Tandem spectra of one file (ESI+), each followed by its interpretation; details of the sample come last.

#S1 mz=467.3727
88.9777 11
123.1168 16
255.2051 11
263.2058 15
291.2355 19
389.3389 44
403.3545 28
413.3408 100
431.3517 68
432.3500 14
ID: Best ion formula, uncertain: C28H51O5+.
Structure candidates for C28H50O5 [M+H]+, most likely first: CC(CCC(O)(CO)C(C)C)C1CC(O)C2C3CC(O)C4CC(O)CCC4(C)C3CCC12C 0.14; CC(C)C(C)CCC(C)C1CC(O)C2C3C(O)C(O)C4(O)CC(O)CCC4(C)C3CCC12C 0.06; CC(CCC(C)C(C)(O)CO)C1CCC2C3CC(O)C4(O)CC(O)CCC4(C)C3CCC12C 0.06; CC(CCC(C)C(C)(C)O)C1CCC2C3CC(O)C4(O)CC(O)CC(O)C4(C)C3CCC12C 0.05; something else 0.69
Peaks: 123.1168 C9H15+; 389.3389 C26H45O2+ loss of C2H6O3; 403.3545 C27H47O2+ loss of CH2O2 + H2O; 413.3408 C28H45O2+ loss of 3 H2O; 431.3517 C28H47O3+ loss of 2 H2O

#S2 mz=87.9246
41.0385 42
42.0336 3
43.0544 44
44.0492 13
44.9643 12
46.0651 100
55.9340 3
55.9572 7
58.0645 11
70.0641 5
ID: Unassigned.

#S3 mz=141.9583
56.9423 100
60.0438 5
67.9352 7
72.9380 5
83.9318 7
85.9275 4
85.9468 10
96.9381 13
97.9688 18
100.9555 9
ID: Likely inorganic or metal-containing ion.

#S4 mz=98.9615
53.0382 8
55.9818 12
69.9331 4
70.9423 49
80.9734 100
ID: Likely inorganic or metal-containing ion.

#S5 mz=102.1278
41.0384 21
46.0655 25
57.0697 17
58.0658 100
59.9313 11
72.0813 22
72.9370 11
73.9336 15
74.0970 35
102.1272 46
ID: Likely Triethylamine, CCN(CC)CC (C6H15N, [M+H]+).
Structure candidates for C6H15N [M+H]+, most likely first: Triethylamine, CCN(CC)CC 0.80; something else 0.20
Peaks: 41.0384 C3H5+ loss of C3H11N; 46.0655 C2H8N+ loss of C4H8; 57.0697 C4H9+ loss of C2H7N; 58.0658 C3H8N+ loss of C3H8; 72.0813 C4H10N+ loss of C2H6; 74.0970 C4H12N+ loss of C2H4; 102.1272 C6H16N+ precursor

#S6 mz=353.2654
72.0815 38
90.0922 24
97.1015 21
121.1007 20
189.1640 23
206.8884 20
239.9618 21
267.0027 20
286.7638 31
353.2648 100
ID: Fragments with one fitting formula: 121.1007 C9H13+, 97.1015 C7H13+, 72.0815 C4H10N+.

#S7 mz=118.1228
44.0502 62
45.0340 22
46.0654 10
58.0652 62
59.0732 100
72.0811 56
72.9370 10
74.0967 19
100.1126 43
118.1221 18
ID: Likely N,N-Diethylethanolamine, CCN(CC)CCO (C6H15NO, [M+H]+). Class: Organonitrogen compounds.
Structure candidates for C6H15NO [M+H]+, most likely first: N,N-Diethylethanolamine, CCN(CC)CCO 0.80; something else 0.20
Peaks: 44.0502 C2H6N+ loss of C4H10O; 45.0340 C2H5O+ loss of C4H11N; 46.0654 C2H8N+ loss of C4H8O; 58.0652 C3H8N+ loss of C3H8O; 72.0811 C4H10N+ loss of C2H6O; 74.0967 C4H12N+ loss of C2H4O; 100.1126 C6H14N+ loss of H2O; 118.1221 C6H16NO+ precursor

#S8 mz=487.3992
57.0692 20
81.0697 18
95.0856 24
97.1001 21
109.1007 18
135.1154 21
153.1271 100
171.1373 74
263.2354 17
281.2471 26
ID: Best ion formula, uncertain: C28H55O6+.
Peaks: 57.0692 C4H9+; 81.0697 C6H9+; 95.0856 C7H11+; 97.1001 C7H13+; 109.1007 C8H13+; 153.1271 C10H17O+; 171.1373 C10H19O2+; 263.2354 C18H31O+; 281.2471 C18H33O2+

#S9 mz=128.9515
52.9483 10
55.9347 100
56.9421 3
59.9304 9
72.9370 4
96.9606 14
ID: Likely inorganic or metal-containing ion.

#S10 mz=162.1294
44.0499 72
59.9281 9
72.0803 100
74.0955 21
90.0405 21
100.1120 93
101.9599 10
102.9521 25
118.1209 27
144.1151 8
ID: Fragments with one fitting formula: 100.1120 C6H14N+, 74.0955 C4H12N+, 72.0803 C4H10N+, 44.0499 C2H6N+.

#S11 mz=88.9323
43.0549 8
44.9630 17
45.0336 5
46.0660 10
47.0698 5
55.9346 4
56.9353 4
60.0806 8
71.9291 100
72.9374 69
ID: Likely inorganic or metal-containing ion.

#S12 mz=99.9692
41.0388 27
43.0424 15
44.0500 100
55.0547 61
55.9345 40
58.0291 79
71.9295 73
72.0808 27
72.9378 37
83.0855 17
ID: Unassigned.

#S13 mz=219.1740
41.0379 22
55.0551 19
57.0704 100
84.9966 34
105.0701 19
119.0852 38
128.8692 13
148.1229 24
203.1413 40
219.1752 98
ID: Likely formula C15H22O ([M+H]+, ion C15H23O+).
Peaks: 41.0379 C3H5+ loss of C12H18O; 55.0551 C4H7+ loss of C11H16O; 57.0704 C4H9+ loss of C11H14O; 105.0701 C8H9+ loss of C7H14O; 119.0852 C9H11+ loss of C6H12O; 203.1413 C14H19O+ loss of CH4; 219.1752 C15H23O+ precursor

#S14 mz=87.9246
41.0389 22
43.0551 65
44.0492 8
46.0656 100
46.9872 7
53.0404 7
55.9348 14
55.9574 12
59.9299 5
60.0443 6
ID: Unassigned.

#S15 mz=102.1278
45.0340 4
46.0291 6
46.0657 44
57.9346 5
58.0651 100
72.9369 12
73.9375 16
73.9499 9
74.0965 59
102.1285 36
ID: Likely Triethylamine, CCN(CC)CC (C6H15N, [M+H]+).
Structure candidates for C6H15N [M+H]+, most likely first: Triethylamine, CCN(CC)CC 0.79; something else 0.21
Peaks: 46.0657 C2H8N+ loss of C4H8; 58.0651 C3H8N+ loss of C3H8; 74.0965 C4H12N+ loss of C2H4; 102.1285 C6H16N+ precursor

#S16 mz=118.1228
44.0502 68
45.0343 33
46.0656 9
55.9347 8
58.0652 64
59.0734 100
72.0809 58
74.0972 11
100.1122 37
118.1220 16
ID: Likely N,N-Diethylethanolamine, CCN(CC)CCO (C6H15NO, [M+H]+). Class: Organonitrogen compounds.
Structure candidates for C6H15NO [M+H]+, most likely first: N,N-Diethylethanolamine, CCN(CC)CCO 0.80; something else 0.20
Peaks: 44.0502 C2H6N+ loss of C4H10O; 45.0343 C2H5O+ loss of C4H11N; 46.0656 C2H8N+ loss of C4H8O; 58.0652 C3H8N+ loss of C3H8O; 72.0809 C4H10N+ loss of C2H6O; 74.0972 C4H12N+ loss of C2H4O; 100.1122 C6H14N+ loss of H2O; 118.1220 C6H16NO+ precursor

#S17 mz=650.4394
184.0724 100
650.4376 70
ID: A weak lead: PC 25:1;O, C33H64NO9P, [M+H]+.
Peaks: 184.0724 C5H15NO4P+; 650.4376 C33H65NO9P+ precursor

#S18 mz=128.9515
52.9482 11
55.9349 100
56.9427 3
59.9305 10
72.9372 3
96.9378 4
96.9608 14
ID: Likely inorganic or metal-containing ion.

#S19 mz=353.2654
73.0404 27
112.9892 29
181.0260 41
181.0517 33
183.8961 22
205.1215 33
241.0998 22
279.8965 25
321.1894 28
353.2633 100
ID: Fragments with one fitting formula: 73.0404 C2H5N2O+.

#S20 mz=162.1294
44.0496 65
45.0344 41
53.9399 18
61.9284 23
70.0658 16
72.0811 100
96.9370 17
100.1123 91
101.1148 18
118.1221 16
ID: Fragments with one fitting formula: 100.1123 C6H14N+, 70.0658 C4H8N+, 44.0496 C2H6N+. Commonly read as 70.0658 (proline immonium), though other structures fit.

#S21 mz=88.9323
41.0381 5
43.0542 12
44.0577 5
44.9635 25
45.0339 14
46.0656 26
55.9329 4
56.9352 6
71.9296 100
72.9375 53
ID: Reads as iron adduct ion (FeHO2+).

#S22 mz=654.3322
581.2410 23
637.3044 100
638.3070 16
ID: Best ion formula, uncertain: C33H54NO8P2+. The call may need more than this one scan.
Structure candidates for C33H50O8P2 [M+NH4]+, most likely first: CC(C)(C)c1ccc(OP2(=O)OCC3(CO2)COP(=O)(Oc2ccc(C(C)(C)C)cc2C(C)(C)C)OC3)c(C(C)(C)C)c1 0.30; something else 0.70
Peaks: 581.2410 C29H43O8P2+ loss of C4H11N; 637.3044 C33H51O8P2+ loss of NH3

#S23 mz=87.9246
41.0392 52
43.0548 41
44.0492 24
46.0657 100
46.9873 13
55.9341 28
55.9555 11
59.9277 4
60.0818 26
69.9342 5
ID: Unknown.

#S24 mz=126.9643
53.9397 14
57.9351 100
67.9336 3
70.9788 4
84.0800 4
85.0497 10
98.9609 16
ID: Likely inorganic or metal-containing ion.

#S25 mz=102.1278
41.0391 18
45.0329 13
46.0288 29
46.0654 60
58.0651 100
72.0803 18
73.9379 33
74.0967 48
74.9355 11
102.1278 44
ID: Tentatively Triethylamine, CCN(CC)CC (C6H15N, [M+H]+). The call may need more than this one scan.
Structure candidates for C6H15N [M+H]+, most likely first: Triethylamine, CCN(CC)CC 0.54; something else 0.46
Peaks: 41.0391 C3H5+ loss of C3H11N; 46.0654 C2H8N+ loss of C4H8; 58.0651 C3H8N+ loss of C3H8; 72.0803 C4H10N+ loss of C2H6; 74.0967 C4H12N+ loss of C2H4; 102.1278 C6H16N+ precursor

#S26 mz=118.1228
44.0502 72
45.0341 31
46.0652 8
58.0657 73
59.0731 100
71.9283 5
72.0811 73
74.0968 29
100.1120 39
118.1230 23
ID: Likely N,N-Diethylethanolamine, CCN(CC)CCO (C6H15NO, [M+H]+).
Structure candidates for C6H15NO [M+H]+, most likely first: N,N-Diethylethanolamine, CCN(CC)CCO 0.80; something else 0.20
Peaks: 44.0502 C2H6N+ loss of C4H10O; 45.0341 C2H5O+ loss of C4H11N; 46.0652 C2H8N+ loss of C4H8O; 58.0657 C3H8N+ loss of C3H8O; 72.0811 C4H10N+ loss of C2H6O; 74.0968 C4H12N+ loss of C2H4O; 100.1120 C6H14N+ loss of H2O; 118.1230 C6H16NO+ precursor

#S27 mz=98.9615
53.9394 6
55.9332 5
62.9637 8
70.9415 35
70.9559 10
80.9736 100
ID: Likely inorganic or metal-containing ion.

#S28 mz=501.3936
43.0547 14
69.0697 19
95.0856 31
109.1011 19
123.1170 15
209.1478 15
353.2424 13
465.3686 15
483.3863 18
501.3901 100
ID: Best ion formula, uncertain: C32H53O4+.
Peaks: 43.0547 C3H7+; 69.0697 C5H9+; 95.0856 C7H11+; 109.1011 C8H13+; 123.1170 C9H15+; 501.3901 C32H53O4+ precursor

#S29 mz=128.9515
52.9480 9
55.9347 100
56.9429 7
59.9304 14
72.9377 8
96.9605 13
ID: Likely inorganic or metal-containing ion.

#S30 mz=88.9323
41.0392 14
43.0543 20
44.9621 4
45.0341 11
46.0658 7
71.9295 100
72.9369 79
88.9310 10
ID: Likely inorganic or metal-containing ion.

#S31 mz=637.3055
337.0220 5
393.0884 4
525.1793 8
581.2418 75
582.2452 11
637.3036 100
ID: Losses from the precursor: C4H8 to 581.2418. Ranked ion formulas (unconfirmed): C27H50NaO15+ (86% of fragment height).

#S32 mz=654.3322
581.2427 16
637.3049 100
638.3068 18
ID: Best ion formula, uncertain: C33H54NO8P2+. The call may need more than this one scan.
Structure candidates for C33H50O8P2 [M+NH4]+, most likely first: CC(C)(C)c1ccc(OP2(=O)OCC3(CO2)COP(=O)(Oc2ccc(C(C)(C)C)cc2C(C)(C)C)OC3)c(C(C)(C)C)c1 0.30; something else 0.70
Peaks: 581.2427 C29H43O8P2+ loss of C4H11N; 637.3049 C33H51O8P2+ loss of NH3

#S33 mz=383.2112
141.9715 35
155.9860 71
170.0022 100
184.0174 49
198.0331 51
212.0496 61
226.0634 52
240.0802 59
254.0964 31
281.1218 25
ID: No annotation.

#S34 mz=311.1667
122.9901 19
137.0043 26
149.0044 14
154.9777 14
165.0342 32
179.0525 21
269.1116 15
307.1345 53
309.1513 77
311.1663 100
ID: Unassigned.

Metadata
Species: Homo sapiens
MS platform: 6545 Q-TOF LC/MS
Study: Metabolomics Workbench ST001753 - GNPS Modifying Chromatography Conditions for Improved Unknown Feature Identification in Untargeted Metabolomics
Tags: GNPS
